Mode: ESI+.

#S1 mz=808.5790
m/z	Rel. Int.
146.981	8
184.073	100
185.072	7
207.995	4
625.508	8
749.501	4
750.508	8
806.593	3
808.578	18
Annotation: Best ion formula, uncertain: C44H84NNaO8P+. This scan alone may not settle the call. Observed at 11.9 min.

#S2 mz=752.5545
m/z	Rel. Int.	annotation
109.100	14	C8H13+
119.085	9	C9H11+
135.114	12
164.009	12	C2H8NNaO4P+
184.072	53
185.073	11
203.182	10
270.226	9
361.272	100	C21H38NaO3+
363.284	13
387.287	10	C23H40NaO3+
389.304	22	C25H41O3+
392.290	22
609.523	10
611.534	22
612.537	12
613.543	9
708.508	9
Annotation: Best ion formula, uncertain: C41H80NNaO7P+. Observed at 11.9 min.

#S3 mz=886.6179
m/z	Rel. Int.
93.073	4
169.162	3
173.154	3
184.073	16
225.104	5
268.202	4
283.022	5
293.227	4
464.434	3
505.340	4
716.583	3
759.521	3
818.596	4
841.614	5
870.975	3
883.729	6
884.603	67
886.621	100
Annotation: Best ion formula, uncertain: C46H89NNaO13+. This ion alone may not settle the call. Observed at 11.9 min.

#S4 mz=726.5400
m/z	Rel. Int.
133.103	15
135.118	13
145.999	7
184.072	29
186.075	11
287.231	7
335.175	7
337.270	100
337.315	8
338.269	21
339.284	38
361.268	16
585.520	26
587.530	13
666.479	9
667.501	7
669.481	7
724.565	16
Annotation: Ion formula C41H77NO7P+; adduct and structure open. This scan alone may not settle the call. Observed at 11.9 min.

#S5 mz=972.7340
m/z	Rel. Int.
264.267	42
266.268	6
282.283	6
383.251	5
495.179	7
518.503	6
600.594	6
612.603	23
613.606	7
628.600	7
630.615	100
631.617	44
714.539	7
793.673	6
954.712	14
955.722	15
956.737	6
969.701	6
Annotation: Ion formula C54H102NO13+; adduct and structure open. Observed at 12.0 min.

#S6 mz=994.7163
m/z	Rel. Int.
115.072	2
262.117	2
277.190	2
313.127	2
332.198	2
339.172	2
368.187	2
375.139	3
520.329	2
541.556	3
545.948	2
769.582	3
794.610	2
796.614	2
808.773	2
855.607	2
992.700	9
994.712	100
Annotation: Best ion formula, uncertain: C54H101NNaO13+. This ion alone may not settle the call. Observed at 12.1 min.

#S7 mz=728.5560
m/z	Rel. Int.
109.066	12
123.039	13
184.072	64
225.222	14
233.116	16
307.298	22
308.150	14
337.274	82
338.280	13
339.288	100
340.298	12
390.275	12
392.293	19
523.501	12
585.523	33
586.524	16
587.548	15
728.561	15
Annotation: Best ion formula, uncertain: C41H79NO7P+. Observed at 12.1 min.

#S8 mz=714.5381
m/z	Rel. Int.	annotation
123.040	6
146.982	6	C2H5NaO4P+
184.072	100
255.118	4
265.247	3
311.139	3
313.166	4
337.276	5
338.283	3
397.185	5
509.491	13	C33H65O3+
510.495	4
575.495	4
577.540	5
625.521	3
655.471	18
656.464	8	C34H68NNaO7P+ (C4H10 lost)
714.538	16	precursor
Annotation: Best ion formula, uncertain: C38H78NNaO7P+. This scan alone may not settle the call. Observed at 12.1 min.

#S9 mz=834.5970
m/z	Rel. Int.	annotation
146.982	19
184.073	100	C5H15NO4P+
185.074	10
361.273	8	C23H37O3+
648.501	9
652.602	5	C44H78NO2+
653.543	6
771.487	7
772.484	6
773.504	6
775.525	7	C45H76O8P+ (C3H9N lost)
776.587	8
777.530	6
777.589	6
830.582	9
831.557	7
832.574	10
834.594	16	precursor
Annotation: Tentatively the lipid PC 40:6 (C48H84NO8P, [M+H]+). Observed at 12.2 min.

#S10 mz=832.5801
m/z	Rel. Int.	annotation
86.105	4
124.998	4
146.981	18
184.073	100	C5H15NO4P+
185.074	8
361.276	7
625.519	6
627.532	5
647.498	23	C36H72O7P+
648.505	10
649.508	8
771.488	8
772.493	10
773.503	8
775.512	4
776.594	5	C46H83NO6P+ (C2O2 lost)
830.563	25
832.576	4	precursor
Annotation: Probably PC 40:7, C48H82NO8P, as [M+H]+. This scan alone may not settle the call. Observed at 12.2 min.

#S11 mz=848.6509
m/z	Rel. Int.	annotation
124.999	6	C2H6O4P+
146.978	4
184.073	100	C5H15NO4P+
185.072	3
377.242	4
643.612	7
714.544	3
782.556	5
785.545	4
787.554	8
788.566	5
789.575	6
790.570	6
791.591	11
794.611	3
807.989	3
846.619	8
848.649	25	precursor
Annotation: Likely formula C50H90NO7P ([M+H]+, ion C50H91NO7P+). Observed at 12.2 min.

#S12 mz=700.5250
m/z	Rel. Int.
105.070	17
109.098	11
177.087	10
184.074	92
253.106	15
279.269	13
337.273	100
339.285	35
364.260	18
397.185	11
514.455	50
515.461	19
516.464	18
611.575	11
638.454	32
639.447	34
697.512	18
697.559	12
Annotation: Best ion formula, uncertain: C39H75NO7P+. Observed at 12.3 min.

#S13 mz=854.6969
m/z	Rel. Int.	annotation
123.079	3
184.073	100	C5H15NO4P+
185.074	8
367.164	4
432.362	3
439.240	3
673.526	3
783.567	4
790.575	4
791.585	3
797.500	4
798.500	3
851.663	7
852.690	13
854.700	11	precursor
Annotation: Likely formula C50H96NO7P ([M+H]+, ion C50H97NO7P+). This scan alone may not settle the call. Observed at 12.3 min.

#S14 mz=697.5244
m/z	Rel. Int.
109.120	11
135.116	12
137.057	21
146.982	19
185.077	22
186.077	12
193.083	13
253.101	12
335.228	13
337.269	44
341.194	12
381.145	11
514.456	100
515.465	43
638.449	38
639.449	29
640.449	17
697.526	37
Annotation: Best ion formula, uncertain: C37H75N2NaO6P+. Observed at 12.3 min.

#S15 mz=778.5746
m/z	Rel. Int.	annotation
120.966	4
145.994	3
146.981	7
164.007	5
184.073	100	C5H15NO4P+
185.074	10
463.224	3
599.497	4
637.566	3
723.481	5
723.521	4
731.493	4
733.518	5	C43H74O7P+ (C2H7N lost)
737.555	4
775.535	4
775.627	3
Annotation: Likely formula C45H80NO7P ([M+H]+, ion C45H81NO7P+). This scan alone may not settle the call. Observed at 12.4 min.

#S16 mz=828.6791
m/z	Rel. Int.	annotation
146.982	5
184.073	100	C5H15NO4P+
185.075	9
647.497	12
648.502	7
649.515	3
771.490	10
826.676	5
Annotation: Likely formula C48H94NO7P ([M+H]+, ion C48H95NO7P+). This scan alone may not settle the call. Observed at 12.4 min.

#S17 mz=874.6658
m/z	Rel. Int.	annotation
146.983	17	C4H4O4P+
149.130	6
184.074	100	C5H15NO4P+
264.280	7
293.126	7
328.180	7
425.199	6
441.205	6
536.522	9
691.593	14
808.582	10
810.586	7
812.562	7
815.605	11
817.611	19	C49H86O7P+ (C3H7N lost)
858.626	6
872.643	12
874.667	28	precursor
Annotation: Probably PC O-44:7, C52H92NO7P, as [M+H]+. Observed at 12.4 min.

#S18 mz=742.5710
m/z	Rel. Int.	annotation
146.981	5
184.073	100	C5H15NO4P+
537.530	5
681.479	5
682.485	3
683.494	14
684.502	7
740.546	3
742.573	11	precursor
Annotation: Likely formula C42H80NO7P ([M+H]+, ion C42H81NO7P+). Class: Glycerophospholipids. This scan alone may not settle the call. Observed at 12.4 min.

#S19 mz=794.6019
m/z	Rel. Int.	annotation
146.981	6
184.074	100	C5H15NO4P+
185.076	6
589.560	5
735.525	14
736.534	8
737.540	7
792.592	4
794.602	26	precursor
Annotation: Probably PC O-38:5, C46H84NO7P, as [M+H]+. This scan alone may not settle the call. Observed at 12.5 min.

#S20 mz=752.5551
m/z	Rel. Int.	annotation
81.070	11	C6H9+
109.101	10	C8H13+
146.983	9	C4H4O4P+
164.007	25
184.073	100	C5H15NO4P+
185.076	20
287.282	8
361.273	65	C23H37O3+
390.300	12	C24H40NO3+
392.288	16
611.539	19	C41H71O3+
613.555	11	C41H73O3+
707.496	11
709.505	9
749.617	13
750.501	8
750.590	11
752.549	11
Annotation: Best ion formula, uncertain: C43H79NO7P+. Observed at 12.5 min.

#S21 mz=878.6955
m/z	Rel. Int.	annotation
137.059	5	C8H9O2+
183.789	4
184.074	100	C5H15NO4P+
185.081	5	C9H13O4+
359.215	4
377.163	5
534.527	4
749.503	4
807.608	4
809.588	6
816.589	7
817.589	5
818.617	8
819.626	4	C49H88O7P+ (C3H9N lost)
820.643	4
875.667	9
876.692	11
878.696	20
Annotation: Likely formula C52H96NO7P ([M+H]+, ion C52H97NO7P+). This scan alone may not settle the call. Observed at 12.5 min.

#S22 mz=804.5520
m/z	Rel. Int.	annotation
86.097	5	C5H12N+
146.981	12
164.991	4
184.072	100	C5H15NO4P+
185.074	11
603.540	10
621.483	17	C34H70O7P+
622.482	7
625.513	22
745.497	8
746.488	8
749.506	14
763.566	3
801.649	4
802.569	4
802.651	4
802.703	3
804.553	14	precursor
Annotation: Probably PC 38:7, C46H78NO8P, as [M+H]+. Observed at 12.6 min.

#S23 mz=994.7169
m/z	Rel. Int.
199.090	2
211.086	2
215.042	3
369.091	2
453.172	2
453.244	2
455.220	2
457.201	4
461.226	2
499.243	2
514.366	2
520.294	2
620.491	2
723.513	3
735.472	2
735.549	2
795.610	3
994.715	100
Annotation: Best ion formula, uncertain: C54H101NNaO13+. This ion alone may not settle the call. Observed at 12.7 min.

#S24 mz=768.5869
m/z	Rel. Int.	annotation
146.983	5	C4H4O4P+
184.073	100	C5H15NO4P+
185.079	4
563.540	3
709.514	12
710.520	4
768.586	12	precursor
Annotation: Best ion formula, uncertain: C44H83NO7P+. This scan alone may not settle the call. Observed at 12.7 min.

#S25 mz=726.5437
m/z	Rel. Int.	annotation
120.966	16
135.115	10
164.005	13
184.074	89	C5H15NO4P+
185.072	25
208.074	13
239.126	13
266.280	11
337.275	100	C21H37O3+
338.274	28
339.288	31	C21H39O3+
361.274	29	C23H37O3+
390.276	11	C20H41NO4P+
543.488	11	C33H68O3P+
585.523	35	C39H69O3+
586.528	17
600.503	11
681.479	12
Annotation: Ion formula C41H77NO7P+; adduct and structure open. This scan alone may not settle the call. Observed at 12.7 min.

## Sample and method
Source: Homo sapiens
Instrument: maXis
Run details: clinical group: cystic fibrosis; material: sputum; method: Bruker maXis Impact II, C18 reversed-phase LC-MS/MS; extract: ethyl acetate and methanol
Study: Longitudinal CF Sputum Samples
Accession: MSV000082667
